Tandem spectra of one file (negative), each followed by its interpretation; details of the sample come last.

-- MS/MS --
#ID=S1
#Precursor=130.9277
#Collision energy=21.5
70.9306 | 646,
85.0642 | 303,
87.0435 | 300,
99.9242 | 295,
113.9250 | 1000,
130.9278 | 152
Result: Reads as inorganic or metal-containing ion. (p = 0.80) The spectrum may be mixed. Elutes at 576 s.

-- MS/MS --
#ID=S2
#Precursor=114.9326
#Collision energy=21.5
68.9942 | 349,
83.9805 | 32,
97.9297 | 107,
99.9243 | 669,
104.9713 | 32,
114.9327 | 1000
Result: Reads as inorganic or metal-containing ion. This scan alone may not settle the call. (p = 0.78). Elutes at 576 s.

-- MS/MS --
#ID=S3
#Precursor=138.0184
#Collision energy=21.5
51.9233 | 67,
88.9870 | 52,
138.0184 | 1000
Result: Reads as inorganic or metal-containing ion. This scan alone may not settle the call. (p = 0.78). Elutes at 548 s.

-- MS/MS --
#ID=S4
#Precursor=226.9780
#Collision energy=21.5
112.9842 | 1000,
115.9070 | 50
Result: Reads as inorganic or metal-containing ion. This scan alone may not settle the call. (p = 0.78). Elutes at 564 s.

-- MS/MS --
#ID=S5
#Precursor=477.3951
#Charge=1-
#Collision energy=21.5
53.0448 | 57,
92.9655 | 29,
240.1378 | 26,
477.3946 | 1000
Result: Tentative composition C30H53O4-. This scan alone may not settle the call. Elutes at 563 s.

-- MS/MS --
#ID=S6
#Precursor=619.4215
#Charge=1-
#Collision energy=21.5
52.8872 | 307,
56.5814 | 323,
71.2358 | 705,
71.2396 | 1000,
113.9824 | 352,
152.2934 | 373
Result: Tentative composition C36H59O8-. This scan alone may not settle the call. Some main peaks are unassigned, so the spectrum may be mixed. Elutes at 553 s.

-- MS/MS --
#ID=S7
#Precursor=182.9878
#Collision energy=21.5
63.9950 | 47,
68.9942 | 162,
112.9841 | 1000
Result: Reads as inorganic or metal-containing ion. This scan alone may not settle the call. (p = 0.78). Elutes at 570 s.

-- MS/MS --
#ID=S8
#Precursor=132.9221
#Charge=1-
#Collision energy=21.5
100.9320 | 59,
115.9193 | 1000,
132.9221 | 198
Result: Reads as inorganic or metal-containing ion. This scan alone may not settle the call. (p = 0.78). Elutes at 548 s.

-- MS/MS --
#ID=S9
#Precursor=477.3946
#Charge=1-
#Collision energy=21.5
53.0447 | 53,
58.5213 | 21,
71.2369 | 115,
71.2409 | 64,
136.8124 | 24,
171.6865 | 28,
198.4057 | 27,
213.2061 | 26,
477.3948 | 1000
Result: Tentative composition C30H53O4-. This scan alone may not settle the call. Elutes at 552 s.

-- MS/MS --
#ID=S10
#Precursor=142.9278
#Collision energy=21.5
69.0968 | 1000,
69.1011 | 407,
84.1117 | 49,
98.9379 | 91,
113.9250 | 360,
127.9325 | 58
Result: Reads as inorganic or metal-containing ion. This scan alone may not settle the call. (p = 0.78). Elutes at 568 s.

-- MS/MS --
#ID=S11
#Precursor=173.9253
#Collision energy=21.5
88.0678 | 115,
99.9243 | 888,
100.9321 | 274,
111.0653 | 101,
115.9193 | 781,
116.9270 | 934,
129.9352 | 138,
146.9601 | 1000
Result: Reads as inorganic or metal-containing ion. (p = 0.80). Elutes at 567 s.

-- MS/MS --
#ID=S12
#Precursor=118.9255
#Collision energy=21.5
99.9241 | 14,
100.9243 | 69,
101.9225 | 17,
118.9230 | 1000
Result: Reads as inorganic or metal-containing ion. (p = 0.80) The spectrum may be mixed. Elutes at 555 s.

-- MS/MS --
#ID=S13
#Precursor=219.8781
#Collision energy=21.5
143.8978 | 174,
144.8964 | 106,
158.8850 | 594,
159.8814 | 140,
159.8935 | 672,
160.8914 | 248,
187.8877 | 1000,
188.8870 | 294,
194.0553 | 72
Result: Reads as inorganic or metal-containing ion. (p = 0.80). Elutes at 557 s.

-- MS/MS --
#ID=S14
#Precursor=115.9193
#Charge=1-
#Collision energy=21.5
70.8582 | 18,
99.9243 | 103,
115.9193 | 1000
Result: Reads as inorganic or metal-containing ion. This scan alone may not settle the call. (p = 0.78). Elutes at 556 s.

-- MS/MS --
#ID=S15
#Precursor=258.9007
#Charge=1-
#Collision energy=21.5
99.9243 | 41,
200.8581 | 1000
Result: Reads as inorganic or metal-containing ion. This scan alone may not settle the call. (p = 0.78). Elutes at 551 s.

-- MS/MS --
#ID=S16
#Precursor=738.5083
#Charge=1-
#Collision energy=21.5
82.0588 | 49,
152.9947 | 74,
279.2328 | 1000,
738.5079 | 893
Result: Ion C41H73NO8P-, likely [M-H]- of C41H74NO8P; structure open. Likely class: Glycerophospholipids. (p = 1.00). Elutes at 576 s.
Peak assignments: 738.5079 precursor; 279.2328 C18H31O2-
Candidates for C41H74NO8P [M-H]-, with the chance of each: LNAPE 18:2/N-18:2, CCCCCC=CCC=CCCCCCCCC(=O)NCCOP(=O)(O)OCC(O)COC(=O)CCCCCCCC=CCC=CCCCCC: 0.30; something else: 0.70

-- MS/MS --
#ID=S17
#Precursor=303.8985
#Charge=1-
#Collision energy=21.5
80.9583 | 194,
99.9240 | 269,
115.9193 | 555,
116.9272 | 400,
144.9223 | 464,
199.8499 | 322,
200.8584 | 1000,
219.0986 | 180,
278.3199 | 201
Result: Reads as inorganic or metal-containing ion. (p = 0.80). Elutes at 560 s.

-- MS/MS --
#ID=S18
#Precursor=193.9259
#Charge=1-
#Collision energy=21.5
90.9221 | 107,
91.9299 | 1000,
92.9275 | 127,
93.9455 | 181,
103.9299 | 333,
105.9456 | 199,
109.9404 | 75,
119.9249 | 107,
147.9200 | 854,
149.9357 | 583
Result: Reads as inorganic or metal-containing ion. (p = 0.80). Elutes at 559 s.

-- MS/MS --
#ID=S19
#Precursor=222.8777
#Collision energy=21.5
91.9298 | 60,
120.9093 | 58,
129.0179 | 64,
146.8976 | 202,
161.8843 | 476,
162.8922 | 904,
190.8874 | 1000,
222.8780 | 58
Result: Reads as inorganic or metal-containing ion. (p = 0.80). Elutes at 549 s.

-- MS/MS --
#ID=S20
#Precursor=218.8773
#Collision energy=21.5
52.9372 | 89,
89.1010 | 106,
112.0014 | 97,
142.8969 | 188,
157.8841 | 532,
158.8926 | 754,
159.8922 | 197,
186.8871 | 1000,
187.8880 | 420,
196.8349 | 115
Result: Reads as inorganic or metal-containing ion. (p = 0.80). Elutes at 576 s.

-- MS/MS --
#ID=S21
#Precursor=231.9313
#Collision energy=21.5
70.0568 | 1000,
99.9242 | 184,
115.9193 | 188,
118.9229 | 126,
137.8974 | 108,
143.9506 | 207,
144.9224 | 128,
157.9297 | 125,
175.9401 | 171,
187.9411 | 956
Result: Reads as inorganic or metal-containing ion. (p = 0.80). Elutes at 560 s.

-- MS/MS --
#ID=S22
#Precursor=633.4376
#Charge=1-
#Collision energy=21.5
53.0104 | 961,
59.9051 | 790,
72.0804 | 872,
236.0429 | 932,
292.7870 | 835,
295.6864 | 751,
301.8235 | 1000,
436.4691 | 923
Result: Tentative composition C37H61O8-. This scan alone may not settle the call. Some main peaks are unassigned, so the spectrum may be mixed. Elutes at 559 s.

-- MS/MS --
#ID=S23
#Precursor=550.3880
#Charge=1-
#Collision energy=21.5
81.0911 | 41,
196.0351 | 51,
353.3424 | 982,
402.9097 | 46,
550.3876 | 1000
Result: Ion C28H57NO7P-, likely [M-H]- of C28H58NO7P; structure open. Likely class: Glycerophospholipids. (p = 0.79). Elutes at 557 s.
Peak assignments: 550.3876 precursor; 353.3424 C23H45O2-

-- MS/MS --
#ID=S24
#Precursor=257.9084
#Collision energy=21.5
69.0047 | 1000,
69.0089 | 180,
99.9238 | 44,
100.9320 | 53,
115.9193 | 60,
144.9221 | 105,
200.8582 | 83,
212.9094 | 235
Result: Reads as inorganic or metal-containing ion. (p = 0.80). Elutes at 560 s.

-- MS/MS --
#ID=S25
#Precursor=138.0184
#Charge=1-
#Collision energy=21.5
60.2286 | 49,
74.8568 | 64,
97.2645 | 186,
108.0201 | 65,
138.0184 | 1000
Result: Reads as inorganic or metal-containing ion. This scan alone may not settle the call. (p = 0.78). Elutes at 559 s.

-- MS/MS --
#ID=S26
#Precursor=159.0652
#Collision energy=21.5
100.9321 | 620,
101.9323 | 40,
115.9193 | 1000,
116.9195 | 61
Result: Reads as inorganic or metal-containing ion. (p = 0.80) The spectrum may be mixed. Elutes at 552 s.

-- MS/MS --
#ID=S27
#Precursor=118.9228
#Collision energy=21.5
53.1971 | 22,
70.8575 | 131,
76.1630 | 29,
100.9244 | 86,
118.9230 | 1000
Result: Reads as inorganic or metal-containing ion. This scan alone may not settle the call. (p = 0.78) The spectrum may be mixed. Elutes at 563 s.

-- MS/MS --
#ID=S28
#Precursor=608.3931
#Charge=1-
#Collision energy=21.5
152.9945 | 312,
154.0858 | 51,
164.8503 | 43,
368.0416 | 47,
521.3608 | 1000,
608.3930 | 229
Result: Probably PS O-24:0, C30H60NO9P, as [M-H]-. (p = 0.81). Elutes at 577 s.
Peak assignments: 608.3930 precursor; 521.3608 C27H54O7P- (C3H5NO2 lost)

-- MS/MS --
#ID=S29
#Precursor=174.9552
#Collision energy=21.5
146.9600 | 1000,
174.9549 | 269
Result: Reads as inorganic or metal-containing ion. This scan alone may not settle the call. (p = 0.78). Elutes at 561 s.

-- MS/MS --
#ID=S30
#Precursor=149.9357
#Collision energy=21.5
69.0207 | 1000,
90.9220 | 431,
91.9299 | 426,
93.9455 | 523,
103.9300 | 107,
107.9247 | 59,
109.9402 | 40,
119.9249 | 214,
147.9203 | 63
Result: Reads as inorganic or metal-containing ion. (p = 0.80). Elutes at 553 s.

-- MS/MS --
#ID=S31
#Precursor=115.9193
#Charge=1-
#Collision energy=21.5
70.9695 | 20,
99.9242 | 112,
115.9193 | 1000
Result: Reads as inorganic or metal-containing ion. This scan alone may not settle the call. (p = 0.78). Elutes at 577 s.

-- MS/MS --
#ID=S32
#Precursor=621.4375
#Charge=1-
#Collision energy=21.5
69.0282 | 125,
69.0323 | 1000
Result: Tentative composition C36H61O8-. Some main peaks are unassigned, so the spectrum may be mixed. Elutes at 576 s.

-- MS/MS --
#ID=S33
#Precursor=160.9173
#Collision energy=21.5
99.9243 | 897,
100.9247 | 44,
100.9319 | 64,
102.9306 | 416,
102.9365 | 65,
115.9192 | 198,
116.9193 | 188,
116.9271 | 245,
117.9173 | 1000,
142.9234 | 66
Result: Reads as inorganic or metal-containing ion. (p = 0.80) The spectrum may be mixed. Elutes at 548 s.

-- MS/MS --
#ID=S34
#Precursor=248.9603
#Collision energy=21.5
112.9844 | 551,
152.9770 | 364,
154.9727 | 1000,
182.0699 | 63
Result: Reads as inorganic or metal-containing ion. (p = 0.80). Elutes at 572 s.

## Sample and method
Species: Solanum lycopersicum
Acquired on: Thermo Q Exactive Plus Orbitrap
Material: roots
Treatment: control (no waterlogging)
Strain: Moneymaker
Extract: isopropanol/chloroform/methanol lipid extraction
Method: C30 reversed phase, negative mode
Run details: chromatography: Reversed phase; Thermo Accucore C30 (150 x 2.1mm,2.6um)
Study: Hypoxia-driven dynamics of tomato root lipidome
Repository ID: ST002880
